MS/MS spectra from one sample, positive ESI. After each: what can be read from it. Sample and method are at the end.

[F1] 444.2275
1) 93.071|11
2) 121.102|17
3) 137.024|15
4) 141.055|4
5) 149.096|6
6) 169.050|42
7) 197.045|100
Fragments with one fitting formula: 121.102 C9H13+, 93.071 C7H9+. Elutes at 331 s.

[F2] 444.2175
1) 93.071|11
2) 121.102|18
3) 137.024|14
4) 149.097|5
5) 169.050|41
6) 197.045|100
Tentative composition C28H30NO4+. This scan alone may not settle the call. Some main peaks are unassigned, so the spectrum may be mixed. Elutes at 332 s.

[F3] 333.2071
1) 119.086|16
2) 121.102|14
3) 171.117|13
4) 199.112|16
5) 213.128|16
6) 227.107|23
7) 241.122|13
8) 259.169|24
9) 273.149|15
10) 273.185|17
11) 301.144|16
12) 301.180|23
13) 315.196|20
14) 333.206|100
Tentative composition C20H29O4+. Elutes at 334 s.
Peaks: m/z 119.086 C9H11+ | m/z 121.102 C9H13+ | m/z 171.117 C13H15+ | m/z 199.112 C14H15O+ | m/z 213.128 C15H17O+ | m/z 273.149 C17H21O3+ loss of C3H8O | m/z 273.185 C18H25O2+ loss of C2H4O2 | m/z 301.180 C19H25O3+ loss of CH4O | m/z 315.196 C20H27O3+ loss of H2O | m/z 333.206 C20H29O4+ (precursor)

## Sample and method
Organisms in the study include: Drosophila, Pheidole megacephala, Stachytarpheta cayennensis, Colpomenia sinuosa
Mass spectrometer: Q Exactive
Preparation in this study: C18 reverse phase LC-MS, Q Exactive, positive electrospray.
Sample: material: seawater dissolved organic matter; method: C18 reverse phase, positive mode, Q Exactive; latitude and longitude as deposited: 21.63 N, 158.04 W; extract: methanol (100%)
Dataset: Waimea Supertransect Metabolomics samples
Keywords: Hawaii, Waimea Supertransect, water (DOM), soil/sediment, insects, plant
